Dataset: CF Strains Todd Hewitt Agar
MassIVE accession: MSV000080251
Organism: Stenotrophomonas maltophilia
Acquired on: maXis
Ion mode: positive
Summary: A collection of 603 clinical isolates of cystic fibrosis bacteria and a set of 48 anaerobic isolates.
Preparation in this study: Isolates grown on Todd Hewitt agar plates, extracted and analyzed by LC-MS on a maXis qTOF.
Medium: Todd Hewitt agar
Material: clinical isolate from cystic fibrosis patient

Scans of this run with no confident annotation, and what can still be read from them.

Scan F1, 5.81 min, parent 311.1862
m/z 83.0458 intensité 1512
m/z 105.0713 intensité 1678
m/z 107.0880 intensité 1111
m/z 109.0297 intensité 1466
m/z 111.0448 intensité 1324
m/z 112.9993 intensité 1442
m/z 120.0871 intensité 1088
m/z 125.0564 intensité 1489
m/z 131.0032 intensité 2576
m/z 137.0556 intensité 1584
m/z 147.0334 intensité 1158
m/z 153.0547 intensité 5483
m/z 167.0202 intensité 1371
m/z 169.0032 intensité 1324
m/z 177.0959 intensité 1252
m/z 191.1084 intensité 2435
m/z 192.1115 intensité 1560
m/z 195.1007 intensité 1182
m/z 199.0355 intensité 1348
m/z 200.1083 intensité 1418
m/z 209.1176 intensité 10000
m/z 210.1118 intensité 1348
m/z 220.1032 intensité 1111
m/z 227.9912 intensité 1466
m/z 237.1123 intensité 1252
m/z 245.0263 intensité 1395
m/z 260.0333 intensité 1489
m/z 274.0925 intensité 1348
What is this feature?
Ion formula probably C17H27O5+. This scan alone may not settle the call. Some main peaks are unassigned, so the spectrum may be mixed.

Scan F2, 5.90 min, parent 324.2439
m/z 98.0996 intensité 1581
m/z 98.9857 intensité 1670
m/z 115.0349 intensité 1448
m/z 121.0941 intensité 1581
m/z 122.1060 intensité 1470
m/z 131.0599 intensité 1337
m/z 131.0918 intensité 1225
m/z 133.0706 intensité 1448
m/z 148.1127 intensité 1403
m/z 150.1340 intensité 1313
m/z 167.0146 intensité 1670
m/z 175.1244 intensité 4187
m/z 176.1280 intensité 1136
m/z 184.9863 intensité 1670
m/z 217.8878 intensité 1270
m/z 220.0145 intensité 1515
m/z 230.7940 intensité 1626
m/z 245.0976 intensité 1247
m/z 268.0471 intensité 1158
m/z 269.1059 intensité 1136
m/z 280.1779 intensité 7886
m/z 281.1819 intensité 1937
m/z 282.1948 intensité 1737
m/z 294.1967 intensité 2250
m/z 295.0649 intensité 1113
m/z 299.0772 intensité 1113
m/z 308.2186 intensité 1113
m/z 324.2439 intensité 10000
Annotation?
[M+H]+ of C21H29N3; best candidate, uncertain: 4-[4-(diethylamino)benzenecarboximidoyl]-N,N-diethylaniline, CCN(CC)c1ccc(C(=N)c2ccc(N(CC)CC)cc2)cc1. Some main peaks are unassigned, so the spectrum may be mixed.

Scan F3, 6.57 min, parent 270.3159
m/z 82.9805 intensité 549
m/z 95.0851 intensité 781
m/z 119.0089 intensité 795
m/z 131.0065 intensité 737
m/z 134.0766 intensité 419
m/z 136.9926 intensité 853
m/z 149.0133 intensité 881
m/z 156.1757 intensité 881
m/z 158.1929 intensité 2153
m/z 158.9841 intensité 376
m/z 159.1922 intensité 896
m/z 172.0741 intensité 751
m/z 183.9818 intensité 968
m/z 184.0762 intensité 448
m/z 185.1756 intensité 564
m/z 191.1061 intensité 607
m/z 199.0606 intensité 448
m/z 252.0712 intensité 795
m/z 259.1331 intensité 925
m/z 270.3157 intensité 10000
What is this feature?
Ion formula probably C18H40N+. This scan alone may not settle the call.

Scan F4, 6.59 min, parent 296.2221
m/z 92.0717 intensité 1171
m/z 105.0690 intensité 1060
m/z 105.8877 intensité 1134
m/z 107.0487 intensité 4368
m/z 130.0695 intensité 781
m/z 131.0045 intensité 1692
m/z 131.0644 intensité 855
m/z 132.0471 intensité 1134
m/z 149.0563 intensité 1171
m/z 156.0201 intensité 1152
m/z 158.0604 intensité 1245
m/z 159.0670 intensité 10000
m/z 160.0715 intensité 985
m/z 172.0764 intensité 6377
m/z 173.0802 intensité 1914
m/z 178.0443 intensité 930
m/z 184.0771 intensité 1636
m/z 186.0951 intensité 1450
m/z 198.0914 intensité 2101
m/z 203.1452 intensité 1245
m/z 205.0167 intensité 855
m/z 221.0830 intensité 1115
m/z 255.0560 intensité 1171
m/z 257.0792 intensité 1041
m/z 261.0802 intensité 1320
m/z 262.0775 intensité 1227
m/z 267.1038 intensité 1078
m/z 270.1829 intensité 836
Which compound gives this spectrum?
Ion formula probably C17H30NO3+. Some main peaks are unassigned, so the spectrum may be mixed.

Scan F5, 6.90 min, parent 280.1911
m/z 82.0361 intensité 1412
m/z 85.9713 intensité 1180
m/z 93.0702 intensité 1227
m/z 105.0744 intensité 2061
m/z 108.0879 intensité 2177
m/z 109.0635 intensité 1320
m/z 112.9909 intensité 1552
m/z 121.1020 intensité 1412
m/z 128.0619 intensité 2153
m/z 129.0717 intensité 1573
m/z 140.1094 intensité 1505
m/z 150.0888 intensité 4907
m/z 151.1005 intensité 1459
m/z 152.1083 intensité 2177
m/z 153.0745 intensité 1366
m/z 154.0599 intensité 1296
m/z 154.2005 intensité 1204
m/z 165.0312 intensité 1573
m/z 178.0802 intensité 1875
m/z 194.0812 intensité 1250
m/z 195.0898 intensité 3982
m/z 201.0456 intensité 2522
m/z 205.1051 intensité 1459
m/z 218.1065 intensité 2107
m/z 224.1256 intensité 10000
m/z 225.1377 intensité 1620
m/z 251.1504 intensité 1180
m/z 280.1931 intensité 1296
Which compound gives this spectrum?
Likely formula C16H25NO3 ([M+H]+, ion C16H26NO3+). Some main peaks are unassigned, so the spectrum may be mixed.

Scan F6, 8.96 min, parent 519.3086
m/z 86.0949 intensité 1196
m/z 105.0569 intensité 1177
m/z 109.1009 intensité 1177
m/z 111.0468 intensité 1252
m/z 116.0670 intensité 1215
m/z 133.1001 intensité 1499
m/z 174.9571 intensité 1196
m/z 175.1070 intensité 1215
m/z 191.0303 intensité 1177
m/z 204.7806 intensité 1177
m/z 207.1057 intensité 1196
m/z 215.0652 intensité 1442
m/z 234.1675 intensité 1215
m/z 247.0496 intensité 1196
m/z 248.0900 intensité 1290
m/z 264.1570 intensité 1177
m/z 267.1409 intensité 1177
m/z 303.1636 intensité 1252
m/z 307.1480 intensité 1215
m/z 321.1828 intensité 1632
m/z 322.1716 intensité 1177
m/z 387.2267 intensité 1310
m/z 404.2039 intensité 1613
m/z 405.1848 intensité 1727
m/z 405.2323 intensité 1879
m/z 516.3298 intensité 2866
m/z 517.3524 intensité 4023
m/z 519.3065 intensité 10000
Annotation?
Fragments with one fitting formula: 109.1009 C8H13+, 86.0949 C5H12N+.

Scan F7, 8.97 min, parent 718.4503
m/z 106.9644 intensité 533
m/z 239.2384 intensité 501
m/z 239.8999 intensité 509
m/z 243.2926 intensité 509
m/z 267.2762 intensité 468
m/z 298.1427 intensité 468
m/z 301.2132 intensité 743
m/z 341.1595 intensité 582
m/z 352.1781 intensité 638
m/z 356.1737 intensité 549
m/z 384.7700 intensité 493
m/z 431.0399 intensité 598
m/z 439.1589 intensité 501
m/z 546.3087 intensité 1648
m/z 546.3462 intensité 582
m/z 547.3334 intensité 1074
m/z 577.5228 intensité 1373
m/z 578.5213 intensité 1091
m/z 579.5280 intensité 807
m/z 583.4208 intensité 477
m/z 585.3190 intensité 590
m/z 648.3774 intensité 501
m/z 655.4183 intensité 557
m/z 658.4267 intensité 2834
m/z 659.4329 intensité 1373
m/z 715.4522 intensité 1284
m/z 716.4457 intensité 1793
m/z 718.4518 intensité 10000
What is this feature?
Precursor loses C2H4O2 to 658.4267.

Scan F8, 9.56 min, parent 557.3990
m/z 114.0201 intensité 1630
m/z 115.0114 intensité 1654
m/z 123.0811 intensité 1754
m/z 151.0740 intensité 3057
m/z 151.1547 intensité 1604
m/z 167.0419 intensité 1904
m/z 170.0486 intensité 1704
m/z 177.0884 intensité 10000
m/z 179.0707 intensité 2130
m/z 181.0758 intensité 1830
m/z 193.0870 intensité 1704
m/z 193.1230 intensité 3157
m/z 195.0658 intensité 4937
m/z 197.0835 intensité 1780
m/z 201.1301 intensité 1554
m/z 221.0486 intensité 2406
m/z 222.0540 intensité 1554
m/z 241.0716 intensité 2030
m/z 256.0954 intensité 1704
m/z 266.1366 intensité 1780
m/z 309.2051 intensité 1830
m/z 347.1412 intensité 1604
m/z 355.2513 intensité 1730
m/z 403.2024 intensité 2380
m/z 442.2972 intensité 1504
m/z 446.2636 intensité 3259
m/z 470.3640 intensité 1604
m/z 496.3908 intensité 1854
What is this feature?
Fragments with one fitting formula: 123.0811 C8H11O+.

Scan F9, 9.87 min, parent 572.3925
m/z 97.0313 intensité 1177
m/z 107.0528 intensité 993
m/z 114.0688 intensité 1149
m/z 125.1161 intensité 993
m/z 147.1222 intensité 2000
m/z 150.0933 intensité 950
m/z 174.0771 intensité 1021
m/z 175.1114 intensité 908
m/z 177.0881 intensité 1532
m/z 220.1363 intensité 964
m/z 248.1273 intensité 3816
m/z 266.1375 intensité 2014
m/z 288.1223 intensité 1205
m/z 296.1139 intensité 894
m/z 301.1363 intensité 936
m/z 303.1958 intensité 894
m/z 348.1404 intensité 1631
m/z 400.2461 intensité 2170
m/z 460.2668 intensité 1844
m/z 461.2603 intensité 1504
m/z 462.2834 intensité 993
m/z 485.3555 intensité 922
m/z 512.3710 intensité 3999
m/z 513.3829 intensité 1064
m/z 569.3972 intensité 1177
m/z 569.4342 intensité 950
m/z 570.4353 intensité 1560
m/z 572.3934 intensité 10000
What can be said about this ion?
Precursor loses C2H4O2 to 512.3710. Fragments with one fitting formula: 147.1222 C5H15N4O+.

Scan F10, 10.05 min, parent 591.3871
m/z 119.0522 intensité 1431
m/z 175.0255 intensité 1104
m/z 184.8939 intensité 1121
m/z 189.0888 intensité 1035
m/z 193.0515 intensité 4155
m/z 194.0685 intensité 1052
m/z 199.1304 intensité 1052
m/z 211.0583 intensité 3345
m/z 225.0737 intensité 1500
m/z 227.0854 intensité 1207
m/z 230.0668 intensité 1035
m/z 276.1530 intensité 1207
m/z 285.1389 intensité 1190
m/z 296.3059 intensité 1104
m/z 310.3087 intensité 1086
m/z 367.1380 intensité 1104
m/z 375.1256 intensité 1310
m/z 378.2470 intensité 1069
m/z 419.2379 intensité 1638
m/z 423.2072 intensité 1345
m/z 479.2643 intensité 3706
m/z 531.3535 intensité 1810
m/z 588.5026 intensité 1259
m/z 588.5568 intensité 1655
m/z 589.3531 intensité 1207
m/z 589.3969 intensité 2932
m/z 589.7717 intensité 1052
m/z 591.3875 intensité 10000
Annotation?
Ion formula probably C34H55O8+.

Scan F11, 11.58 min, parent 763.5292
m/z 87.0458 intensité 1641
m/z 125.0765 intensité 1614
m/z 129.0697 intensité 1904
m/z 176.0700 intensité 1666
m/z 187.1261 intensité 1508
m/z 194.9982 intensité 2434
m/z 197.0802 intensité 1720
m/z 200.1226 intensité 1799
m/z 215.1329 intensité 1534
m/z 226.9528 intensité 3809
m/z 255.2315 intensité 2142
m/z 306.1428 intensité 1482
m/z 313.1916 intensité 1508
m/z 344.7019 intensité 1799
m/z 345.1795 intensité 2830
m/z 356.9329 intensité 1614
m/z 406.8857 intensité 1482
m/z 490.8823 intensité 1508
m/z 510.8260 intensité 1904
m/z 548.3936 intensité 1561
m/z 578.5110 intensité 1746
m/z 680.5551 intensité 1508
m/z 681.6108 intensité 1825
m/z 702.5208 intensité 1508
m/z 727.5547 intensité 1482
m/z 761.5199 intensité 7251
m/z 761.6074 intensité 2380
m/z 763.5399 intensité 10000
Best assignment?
Precursor loses HCl to 727.5547. Fragments with one fitting formula: 129.0697 C10H9+.

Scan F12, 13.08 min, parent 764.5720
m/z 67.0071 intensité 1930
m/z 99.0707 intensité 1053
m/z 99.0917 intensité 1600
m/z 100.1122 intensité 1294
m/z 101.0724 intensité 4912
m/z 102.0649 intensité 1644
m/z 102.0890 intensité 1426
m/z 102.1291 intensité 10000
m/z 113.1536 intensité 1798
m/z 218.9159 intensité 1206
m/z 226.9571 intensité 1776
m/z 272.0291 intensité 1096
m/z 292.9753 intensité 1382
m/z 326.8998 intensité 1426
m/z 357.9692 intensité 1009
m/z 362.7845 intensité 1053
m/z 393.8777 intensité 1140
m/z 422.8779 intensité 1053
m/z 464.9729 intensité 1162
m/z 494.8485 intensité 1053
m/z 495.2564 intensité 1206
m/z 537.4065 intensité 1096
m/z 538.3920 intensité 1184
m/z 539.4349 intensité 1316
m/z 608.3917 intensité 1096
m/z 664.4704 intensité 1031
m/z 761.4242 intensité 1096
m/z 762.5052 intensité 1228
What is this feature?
Fragments with one fitting formula: 102.0649 C3H8N3O+, 100.1122 C6H14N+, 99.0917 C5H11N2+.

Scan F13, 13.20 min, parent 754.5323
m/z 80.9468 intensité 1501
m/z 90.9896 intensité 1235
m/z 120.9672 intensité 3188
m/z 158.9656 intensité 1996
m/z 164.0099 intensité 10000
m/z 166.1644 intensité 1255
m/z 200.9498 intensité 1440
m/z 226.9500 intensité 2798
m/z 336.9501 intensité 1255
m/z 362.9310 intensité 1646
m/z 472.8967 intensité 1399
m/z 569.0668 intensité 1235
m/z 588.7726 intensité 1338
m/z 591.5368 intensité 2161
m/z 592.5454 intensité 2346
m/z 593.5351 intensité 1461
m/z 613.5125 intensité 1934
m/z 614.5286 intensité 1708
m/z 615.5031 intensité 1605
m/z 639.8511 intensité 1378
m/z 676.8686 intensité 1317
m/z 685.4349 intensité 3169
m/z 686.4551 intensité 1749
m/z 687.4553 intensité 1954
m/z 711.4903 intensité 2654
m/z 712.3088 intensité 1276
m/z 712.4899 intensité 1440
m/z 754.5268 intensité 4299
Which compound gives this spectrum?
Ion formula probably C40H78NNaO8P+. This ion alone may not settle the call.
